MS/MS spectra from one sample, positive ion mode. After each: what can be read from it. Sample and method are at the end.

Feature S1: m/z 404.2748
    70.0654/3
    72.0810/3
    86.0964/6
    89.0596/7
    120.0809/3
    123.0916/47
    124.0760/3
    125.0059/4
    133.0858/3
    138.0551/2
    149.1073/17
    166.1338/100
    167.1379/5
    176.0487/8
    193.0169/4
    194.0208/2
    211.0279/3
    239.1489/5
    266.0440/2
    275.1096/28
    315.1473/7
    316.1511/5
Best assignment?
By mass alone: 166.1338 C9H16N3+, 149.1073 C9H13N2+, 123.0916 C7H11N2+, 89.0596 C4H9O2+, 86.0964 C5H12N+. Formula candidates: C19H38N3O6+ 0.22. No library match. Eluted at 0.6 min.

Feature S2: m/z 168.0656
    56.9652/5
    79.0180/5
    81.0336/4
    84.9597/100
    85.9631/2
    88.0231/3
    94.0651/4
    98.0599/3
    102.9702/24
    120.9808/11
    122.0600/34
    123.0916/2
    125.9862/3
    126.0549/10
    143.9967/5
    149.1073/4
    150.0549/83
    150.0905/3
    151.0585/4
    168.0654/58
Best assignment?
The ion is C8H10NO3+. Another ion of the same compound would help confirm this. Eluted at 1.7 min.

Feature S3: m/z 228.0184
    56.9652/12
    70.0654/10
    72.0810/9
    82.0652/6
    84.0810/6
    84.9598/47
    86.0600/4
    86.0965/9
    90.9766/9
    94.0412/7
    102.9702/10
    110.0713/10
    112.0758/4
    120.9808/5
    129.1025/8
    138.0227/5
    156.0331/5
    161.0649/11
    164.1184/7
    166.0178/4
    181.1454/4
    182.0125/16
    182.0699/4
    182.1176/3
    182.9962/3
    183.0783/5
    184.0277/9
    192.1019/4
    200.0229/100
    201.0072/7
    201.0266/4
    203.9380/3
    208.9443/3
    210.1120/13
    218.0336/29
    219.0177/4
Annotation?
Neutral losses: CO to 200.0229, CH2O2 to 182.0125. By mass alone: 72.0810 C4H10N+, 70.0654 C4H8N+. No confident formula. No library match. Eluted at 1.9 min.

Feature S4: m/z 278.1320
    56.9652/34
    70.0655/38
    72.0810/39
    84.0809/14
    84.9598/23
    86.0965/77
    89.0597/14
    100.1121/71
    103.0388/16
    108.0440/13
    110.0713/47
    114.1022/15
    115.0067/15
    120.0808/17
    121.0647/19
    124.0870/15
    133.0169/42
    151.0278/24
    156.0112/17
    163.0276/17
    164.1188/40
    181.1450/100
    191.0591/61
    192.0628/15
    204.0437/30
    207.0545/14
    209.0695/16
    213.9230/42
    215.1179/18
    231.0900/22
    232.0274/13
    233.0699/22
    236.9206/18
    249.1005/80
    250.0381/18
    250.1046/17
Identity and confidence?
By mass alone: 124.0870 C6H10N3+, 121.0647 C8H9O+, 120.0808 C8H10N+, 114.1022 C5H12N3+, 100.1121 C6H14N+, 89.0597 C4H9O2+, 86.0965 C5H12N+, 84.0809 C5H10N+, 72.0810 C4H10N+, 70.0655 C4H8N+. Often a marker: 120.0808 (phenylalanine immonium), 86.0965 (leucine or isoleucine immonium), 70.0655 (proline immonium); isomers are possible. No confident formula. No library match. Eluted at 1.9 min.

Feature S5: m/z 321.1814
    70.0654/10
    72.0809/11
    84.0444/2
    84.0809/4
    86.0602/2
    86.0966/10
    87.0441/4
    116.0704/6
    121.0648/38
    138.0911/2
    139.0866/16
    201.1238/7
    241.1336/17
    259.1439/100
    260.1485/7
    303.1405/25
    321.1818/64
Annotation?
Formula candidates: C17H25N2O4+ 0.75. If right, neutral C17H24N2O4, [M+H]+. Assuming C17H25N2O4+: fragment formulas: 259.1439 C15H19N2O2+, 241.1336 C15H17N2O+, 201.1238 C9H17N2O3+, 139.0866 C7H11N2O+, 121.0648 C8H9O+, 116.0704 C5H10NO2+, 87.0441 C4H7O2+, 86.0966 C5H12N+, 84.0809 C5H10N+, 72.0809 C4H10N+, 70.0654 C4H8N+. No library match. Eluted at 1.9 min.

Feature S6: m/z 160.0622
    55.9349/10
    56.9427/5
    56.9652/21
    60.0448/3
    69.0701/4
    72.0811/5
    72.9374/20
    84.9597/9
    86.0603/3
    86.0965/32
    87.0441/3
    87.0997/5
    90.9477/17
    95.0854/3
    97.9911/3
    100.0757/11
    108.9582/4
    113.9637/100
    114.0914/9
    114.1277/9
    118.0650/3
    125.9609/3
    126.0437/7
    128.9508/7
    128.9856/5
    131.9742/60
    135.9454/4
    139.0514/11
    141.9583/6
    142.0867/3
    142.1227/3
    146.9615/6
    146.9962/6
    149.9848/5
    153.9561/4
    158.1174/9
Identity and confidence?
By mass alone: 100.0757 C5H10NO+, 72.0811 C4H10N+. No confident formula. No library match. Eluted at 2.4 min.

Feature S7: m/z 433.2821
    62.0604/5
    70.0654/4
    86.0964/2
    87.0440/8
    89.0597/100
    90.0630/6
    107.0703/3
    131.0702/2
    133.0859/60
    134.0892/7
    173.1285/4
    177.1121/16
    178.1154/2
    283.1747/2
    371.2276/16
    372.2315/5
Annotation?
By mass alone: 89.0597 C4H9O2+, 87.0440 C4H7O2+, 62.0604 C2H8NO+. Often a marker: 89.0597 (polyethylene glycol unit); isomers are possible. No confident formula. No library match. Eluted at 2.3 min.

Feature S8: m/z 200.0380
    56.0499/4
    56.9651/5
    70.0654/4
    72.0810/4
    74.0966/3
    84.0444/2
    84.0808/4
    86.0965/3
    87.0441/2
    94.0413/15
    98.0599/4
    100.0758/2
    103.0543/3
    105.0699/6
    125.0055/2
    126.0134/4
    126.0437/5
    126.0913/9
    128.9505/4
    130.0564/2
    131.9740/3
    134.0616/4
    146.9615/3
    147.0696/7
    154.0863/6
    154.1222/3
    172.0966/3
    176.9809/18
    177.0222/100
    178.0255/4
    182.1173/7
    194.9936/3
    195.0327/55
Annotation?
By mass alone: 105.0699 C8H9+. No confident formula. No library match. Eluted at 2.3 min.

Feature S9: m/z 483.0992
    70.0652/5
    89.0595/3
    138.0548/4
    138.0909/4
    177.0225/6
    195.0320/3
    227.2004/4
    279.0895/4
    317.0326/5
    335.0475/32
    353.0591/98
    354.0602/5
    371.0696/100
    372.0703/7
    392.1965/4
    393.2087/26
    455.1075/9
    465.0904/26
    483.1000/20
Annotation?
Neutral losses: H2O to 465.0904. Formula candidates: C21H20N2NaO10+ 0.61; C21H18F3N2O8+ 0.08. If right, neutral C21H20N2O10, [M+Na]+. Assuming C21H20N2NaO10+: main product ions: 465.0904 C21H18N2NaO9+, 455.1075 C20H20N2NaO9+, 353.0591 C12H14N2NaO9+, 335.0475 C12H12N2NaO8+, 279.0895 C18H12N2Na+, 70.0652 C4H8N+. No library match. Eluted at 2.2 min.

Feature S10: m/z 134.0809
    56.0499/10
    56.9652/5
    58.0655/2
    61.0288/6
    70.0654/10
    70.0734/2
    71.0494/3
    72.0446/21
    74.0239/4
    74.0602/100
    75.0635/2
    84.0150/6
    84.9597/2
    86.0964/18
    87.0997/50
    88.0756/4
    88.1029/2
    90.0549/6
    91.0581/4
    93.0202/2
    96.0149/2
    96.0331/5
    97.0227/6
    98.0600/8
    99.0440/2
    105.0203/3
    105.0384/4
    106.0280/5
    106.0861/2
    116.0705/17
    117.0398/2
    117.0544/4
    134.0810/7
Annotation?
Likely formula C5H11NO3 ([M+H]+, ion C5H12NO3+). Eluted at 0.3 min.
Assigned peaks: 56.0499 = C3H6N+ loss of C2H6O3; 61.0288 = C2H5O2+ loss of C3H7NO; 70.0654 = C4H8N+ loss of CH2O2 + H2O; 72.0446 = C3H6NO+ loss of C2H6O2; 74.0239 = C2H4NO2+ loss of C3H8O; 74.0602 = C3H8NO+ loss of C2H4O2; 88.0756 = C4H10NO+ loss of CH2O2; 90.0549 = C3H8NO2+ loss of C2H4O; 98.0600 = C5H8NO+ loss of 2 H2O; 116.0705 = C5H10NO2+ loss of H2O; 117.0544 = C5H9O3+ loss of NH3; 134.0810 = precursor

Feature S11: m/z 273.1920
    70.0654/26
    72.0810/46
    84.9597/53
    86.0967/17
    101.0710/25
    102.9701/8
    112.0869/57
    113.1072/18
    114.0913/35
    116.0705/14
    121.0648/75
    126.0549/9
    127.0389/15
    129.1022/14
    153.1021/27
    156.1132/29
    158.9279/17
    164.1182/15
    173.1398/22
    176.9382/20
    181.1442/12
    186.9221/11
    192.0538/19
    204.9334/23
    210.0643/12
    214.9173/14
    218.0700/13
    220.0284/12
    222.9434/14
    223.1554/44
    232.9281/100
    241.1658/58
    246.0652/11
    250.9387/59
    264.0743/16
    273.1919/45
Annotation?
Neutral losses: CH4O to 241.1658. By mass alone: 153.1021 C8H13N2O+, 129.1022 C6H13N2O+, 126.0549 C6H8NO2+, 121.0648 C8H9O+, 116.0705 C5H10NO2+, 114.0913 C6H12NO+, 113.1072 C6H13N2+, 112.0869 C5H10N3+, 101.0710 C4H9N2O+, 86.0967 C5H12N+, 72.0810 C4H10N+, 70.0654 C4H8N+. Often a marker: 86.0967 (leucine or isoleucine immonium), 70.0654 (proline immonium); isomers are possible. No confident formula. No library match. Eluted at 1.0 min.

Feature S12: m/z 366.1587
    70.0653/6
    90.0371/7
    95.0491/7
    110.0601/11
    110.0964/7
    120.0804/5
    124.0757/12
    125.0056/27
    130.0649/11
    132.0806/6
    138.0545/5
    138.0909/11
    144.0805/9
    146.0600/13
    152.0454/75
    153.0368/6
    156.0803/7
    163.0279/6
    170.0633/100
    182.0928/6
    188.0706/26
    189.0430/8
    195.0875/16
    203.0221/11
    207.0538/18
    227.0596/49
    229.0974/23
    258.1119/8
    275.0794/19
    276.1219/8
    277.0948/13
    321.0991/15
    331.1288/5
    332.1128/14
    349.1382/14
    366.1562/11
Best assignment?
By mass alone: 156.0803 C11H10N+, 152.0454 C6H6N3O2+, 144.0805 C10H10N+, 132.0806 C9H10N+, 130.0649 C9H8N+, 124.0757 C7H10NO+, 120.0804 C8H10N+, 110.0964 C7H12N+, 110.0601 C6H8NO+, 95.0491 C6H7O+, 70.0653 C4H8N+. No confident formula. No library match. Eluted at 0.7 min.

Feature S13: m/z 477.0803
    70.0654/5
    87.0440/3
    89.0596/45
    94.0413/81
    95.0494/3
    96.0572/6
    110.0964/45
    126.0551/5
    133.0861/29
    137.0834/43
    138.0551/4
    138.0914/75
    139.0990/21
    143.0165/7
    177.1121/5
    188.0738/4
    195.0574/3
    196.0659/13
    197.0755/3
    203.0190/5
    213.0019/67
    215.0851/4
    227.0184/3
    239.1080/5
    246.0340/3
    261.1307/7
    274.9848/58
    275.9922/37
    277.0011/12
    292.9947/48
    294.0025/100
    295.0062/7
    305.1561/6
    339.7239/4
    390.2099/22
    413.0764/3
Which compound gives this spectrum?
By mass alone: 138.0914 C8H12NO+, 110.0964 C7H12N+, 89.0596 C4H9O2+. Often a marker: 89.0596 (polyethylene glycol unit); isomers are possible. Formula candidates: C17H21N2O12S+ 0.12. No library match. Eluted at 1.8 min.

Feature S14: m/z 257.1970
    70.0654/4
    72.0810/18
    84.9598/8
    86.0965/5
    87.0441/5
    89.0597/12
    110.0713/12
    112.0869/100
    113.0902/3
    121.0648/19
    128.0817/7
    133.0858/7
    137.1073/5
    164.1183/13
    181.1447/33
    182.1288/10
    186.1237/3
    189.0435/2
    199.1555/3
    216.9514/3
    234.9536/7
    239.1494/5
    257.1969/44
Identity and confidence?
Formula candidates: C12H25N4O2+ 0.87. If right, neutral C12H24N4O2, [M+H]+. Assuming C12H25N4O2+: assigned ions: 182.1288 C9H16N3O+, 181.1447 C9H17N4+, 164.1183 C9H14N3+, 137.1073 C8H13N2+, 128.0817 C5H10N3O+, 121.0648 C8H9O+, 112.0869 C5H10N3+, 110.0713 C5H8N3+, 87.0441 C4H7O2+, 86.0965 C5H12N+, 72.0810 C4H10N+. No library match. Eluted at 1.8 min.

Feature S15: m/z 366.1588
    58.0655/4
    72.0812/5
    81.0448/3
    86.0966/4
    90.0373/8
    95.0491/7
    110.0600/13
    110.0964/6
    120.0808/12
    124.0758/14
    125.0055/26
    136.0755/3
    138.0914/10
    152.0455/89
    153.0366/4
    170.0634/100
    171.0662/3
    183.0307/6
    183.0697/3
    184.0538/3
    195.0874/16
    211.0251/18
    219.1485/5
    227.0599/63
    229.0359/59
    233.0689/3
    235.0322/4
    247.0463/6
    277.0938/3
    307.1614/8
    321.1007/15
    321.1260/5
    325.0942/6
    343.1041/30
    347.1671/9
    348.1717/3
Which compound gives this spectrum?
Neutral losses: C2H7N to 321.1007. By mass alone: 152.0455 C6H6N3O2+, 138.0914 C8H12NO+, 124.0758 C7H10NO+, 120.0808 C8H10N+, 110.0964 C7H12N+, 110.0600 C6H8NO+, 95.0491 C6H7O+, 72.0812 C4H10N+. No confident formula. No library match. Eluted at 1.5 min.

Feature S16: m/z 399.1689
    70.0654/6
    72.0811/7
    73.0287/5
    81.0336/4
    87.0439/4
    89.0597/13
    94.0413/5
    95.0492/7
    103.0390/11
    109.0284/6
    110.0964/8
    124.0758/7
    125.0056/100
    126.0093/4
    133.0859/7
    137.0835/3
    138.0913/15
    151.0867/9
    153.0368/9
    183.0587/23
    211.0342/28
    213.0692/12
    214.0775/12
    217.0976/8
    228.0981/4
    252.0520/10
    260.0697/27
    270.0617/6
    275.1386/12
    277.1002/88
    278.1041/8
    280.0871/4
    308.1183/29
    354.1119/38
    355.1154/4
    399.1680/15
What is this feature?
Neutral losses: C2H7N to 354.1119. By mass alone: 151.0867 C8H11N2O+, 138.0913 C8H12NO+, 124.0758 C7H10NO+, 110.0964 C7H12N+, 109.0284 C6H5O2+, 103.0390 C4H7O3+, 95.0492 C6H7O+, 89.0597 C4H9O2+, 72.0811 C4H10N+, 70.0654 C4H8N+. Formula candidates: C17H27N4O5S+ 0.16. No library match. Eluted at 2.2 min.

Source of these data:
Sample origin: Homo sapiens
Mass spectrometer: Q Exactive
Study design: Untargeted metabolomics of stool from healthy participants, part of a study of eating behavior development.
Sample: material: stool; clinical group: healthy; method: C18 RP-UHPLC, Q Exactive, positive mode; extract: ethanol-water (9:1)
Title: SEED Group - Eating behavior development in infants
Tags: Metabolomics
